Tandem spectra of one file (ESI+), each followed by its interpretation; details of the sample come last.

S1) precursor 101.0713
'55.0551': 1
'56.9657': 1
'57.0706': 10
'58.0659': 9 (C3H8N+ (HNCO lost))
'59.0612': 100 (C2H7N2+ (C2H2O lost))
'60.0452': 36 (C2H6NO+ (C2H3N lost))
'61.0405': 2
'101.0716': 4 (C4H9N2O+ (precursor))
Annotation: Ion formula probably C4H9N2O+. Estimated probability 0.88. Observed at 8.7 min.

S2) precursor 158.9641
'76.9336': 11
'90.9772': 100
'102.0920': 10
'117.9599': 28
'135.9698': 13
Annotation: Reads as inorganic or metal-containing ion. Estimated probability 0.80. Observed at 8.7 min.

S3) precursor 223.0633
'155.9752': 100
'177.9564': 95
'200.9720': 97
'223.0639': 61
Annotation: Reads as metal adduct ion. Estimated probability 0.56. Observed at 8.8 min.

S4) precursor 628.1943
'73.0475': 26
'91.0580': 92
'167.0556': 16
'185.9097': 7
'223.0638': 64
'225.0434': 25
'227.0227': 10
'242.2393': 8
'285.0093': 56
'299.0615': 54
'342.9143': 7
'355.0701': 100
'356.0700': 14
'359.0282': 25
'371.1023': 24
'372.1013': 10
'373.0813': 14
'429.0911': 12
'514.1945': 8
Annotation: Reads as siloxane background ion. Estimated probability 0.95. Observed at 8.8 min.

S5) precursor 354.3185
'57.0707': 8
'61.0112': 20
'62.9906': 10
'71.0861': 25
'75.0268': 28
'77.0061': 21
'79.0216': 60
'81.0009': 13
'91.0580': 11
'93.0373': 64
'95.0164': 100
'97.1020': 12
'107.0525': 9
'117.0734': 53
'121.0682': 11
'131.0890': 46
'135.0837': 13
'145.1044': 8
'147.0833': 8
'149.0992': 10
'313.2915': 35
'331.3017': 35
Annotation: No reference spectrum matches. Formula: undetermined. Observed at 8.8 min.

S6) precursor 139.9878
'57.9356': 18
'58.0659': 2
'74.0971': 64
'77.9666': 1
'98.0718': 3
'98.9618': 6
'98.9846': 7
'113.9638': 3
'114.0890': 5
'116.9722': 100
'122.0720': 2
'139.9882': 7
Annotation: Reads as inorganic or metal-containing ion. This scan alone may not settle the call. Estimated probability 0.78. Observed at 8.8 min.

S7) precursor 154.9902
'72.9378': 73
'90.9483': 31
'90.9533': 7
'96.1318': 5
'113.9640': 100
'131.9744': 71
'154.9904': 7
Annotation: Reads as inorganic or metal-containing ion. Estimated probability 0.80. Observed at 8.9 min.

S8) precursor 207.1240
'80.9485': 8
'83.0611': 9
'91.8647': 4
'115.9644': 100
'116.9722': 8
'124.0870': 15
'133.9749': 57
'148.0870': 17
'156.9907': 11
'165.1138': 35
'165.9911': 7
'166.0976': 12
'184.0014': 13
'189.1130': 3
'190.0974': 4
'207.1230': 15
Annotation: Ion formula C10H15N4O+; adduct and structure open. Another ion of the same compound would help confirm this. Much of the strong signal is not assigned to this ion. Observed at 8.9 min.

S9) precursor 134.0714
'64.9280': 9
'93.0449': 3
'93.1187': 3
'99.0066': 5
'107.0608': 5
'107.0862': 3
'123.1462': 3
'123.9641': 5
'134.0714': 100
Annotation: Ion formula C7H8N3+; adduct and structure open. This scan alone may not settle the call. Observed at 8.9 min.

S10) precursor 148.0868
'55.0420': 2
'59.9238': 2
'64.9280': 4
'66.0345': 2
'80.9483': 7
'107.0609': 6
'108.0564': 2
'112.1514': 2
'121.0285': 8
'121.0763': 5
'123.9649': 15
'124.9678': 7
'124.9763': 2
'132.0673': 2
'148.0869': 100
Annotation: Ion formula probably C8H10N3+. Observed at 9.0 min.

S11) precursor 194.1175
'58.0659': 23 (C3H8N+)
'62.0011': 4
'70.0362': 4
'71.0980': 4
'89.0604': 4
'107.0491': 5 (C7H7O+ (C4H9NO lost))
'135.0444': 51 (C8H7O2+ (C3H9N lost))
'135.0541': 6
'138.0663': 12
'194.1173': 100 (C11H16NO2+ (precursor))
Annotation: Tentatively (4-carboxyphenyl)methyl-trimethylazanium, C[N+](C)(C)Cc1ccc(C(=O)O)cc1 (C11H16NO2, [M]+). Estimated probability 0.55. Observed at 9.1 min.
Ranked candidates for C11H16NO2 [M]+: (4-carboxyphenyl)methyl-trimethylazanium, C[N+](C)(C)Cc1ccc(C(=O)O)cc1 (0.55); (3-carboxyphenyl)methyl-trimethylazanium, C[N+](C)(C)Cc1cccc(C(=O)O)c1 (0.06); none of these (0.39)

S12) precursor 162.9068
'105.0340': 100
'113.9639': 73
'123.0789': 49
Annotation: Reads as inorganic or metal-containing ion. This scan alone may not settle the call. Estimated probability 0.78. Observed at 9.1 min.

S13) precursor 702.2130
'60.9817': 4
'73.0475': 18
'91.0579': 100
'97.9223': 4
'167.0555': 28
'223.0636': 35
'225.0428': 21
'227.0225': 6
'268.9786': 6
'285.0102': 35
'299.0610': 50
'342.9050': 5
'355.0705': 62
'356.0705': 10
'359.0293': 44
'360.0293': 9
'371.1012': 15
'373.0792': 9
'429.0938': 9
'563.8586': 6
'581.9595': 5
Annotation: Reads as siloxane background ion. Estimated probability 0.95. Observed at 9.2 min.

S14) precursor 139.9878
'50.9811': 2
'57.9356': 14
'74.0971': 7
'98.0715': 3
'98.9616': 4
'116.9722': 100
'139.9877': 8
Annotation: Reads as inorganic or metal-containing ion. This scan alone may not settle the call. Estimated probability 0.78. Observed at 9.3 min.

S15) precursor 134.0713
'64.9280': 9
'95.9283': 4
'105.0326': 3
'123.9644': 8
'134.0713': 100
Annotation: Ion formula probably C7H8N3+. Observed at 9.4 min.

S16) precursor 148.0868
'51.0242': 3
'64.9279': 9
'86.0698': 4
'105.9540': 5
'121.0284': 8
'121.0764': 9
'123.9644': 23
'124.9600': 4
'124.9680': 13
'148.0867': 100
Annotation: Ion formula probably C8H10N3+. This scan alone may not settle the call. Observed at 9.5 min.

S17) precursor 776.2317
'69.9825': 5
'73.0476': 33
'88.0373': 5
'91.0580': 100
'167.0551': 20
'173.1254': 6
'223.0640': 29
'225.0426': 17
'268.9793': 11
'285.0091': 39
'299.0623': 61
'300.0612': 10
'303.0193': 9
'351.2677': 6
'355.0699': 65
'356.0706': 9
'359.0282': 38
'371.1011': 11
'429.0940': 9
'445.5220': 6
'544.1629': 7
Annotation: Reads as siloxane background ion. Estimated probability 0.95. Observed at 9.5 min.

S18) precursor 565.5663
'91.0070': 3
'126.8803': 3
'132.9807': 3
'209.0626': 3
'281.0644': 3
'281.2946': 34 (C18H37N2+)
'282.2784': 100
'283.2826': 10
'299.3054': 25 (C18H39N2O+)
'300.3082': 5
'309.3262': 30 (C20H41N2+)
'310.3098': 80 (C20H40NO+)
'310.3432': 5
'311.3134': 12
'327.3381': 21 (C20H43N2O+)
'565.5673': 10 (C36H73N2O2+ (precursor))
Annotation: Ion formula C36H73N2O2+; adduct and structure open. Likely class: Fatty Acyls. Estimated probability 1.00. Observed at 9.6 min.

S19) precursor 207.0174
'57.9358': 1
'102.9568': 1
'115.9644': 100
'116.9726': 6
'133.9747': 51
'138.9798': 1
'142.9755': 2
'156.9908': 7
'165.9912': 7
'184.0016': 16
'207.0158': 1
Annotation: Reads as inorganic or metal-containing ion. This scan alone may not settle the call. Estimated probability 0.78. Observed at 9.6 min.

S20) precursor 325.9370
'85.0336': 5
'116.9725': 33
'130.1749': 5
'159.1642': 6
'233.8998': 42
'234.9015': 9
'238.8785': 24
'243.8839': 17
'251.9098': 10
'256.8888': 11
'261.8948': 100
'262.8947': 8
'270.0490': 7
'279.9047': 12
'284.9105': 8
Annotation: Reads as inorganic or metal-containing ion. Estimated probability 0.80. Observed at 9.7 min.

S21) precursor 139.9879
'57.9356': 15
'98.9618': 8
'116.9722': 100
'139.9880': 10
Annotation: Reads as inorganic or metal-containing ion. Estimated probability 0.80. Observed at 9.9 min.

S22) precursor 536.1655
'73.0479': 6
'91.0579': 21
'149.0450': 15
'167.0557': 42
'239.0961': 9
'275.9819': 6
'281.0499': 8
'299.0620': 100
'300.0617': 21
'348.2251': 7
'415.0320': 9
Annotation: Reads as siloxane background ion. Estimated probability 0.95. Observed at 9.9 min.

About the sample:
Mass spectrometer: Q Exactive
Run type: blank
Method: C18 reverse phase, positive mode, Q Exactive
Title: ONR Primary - Stool and Plasma
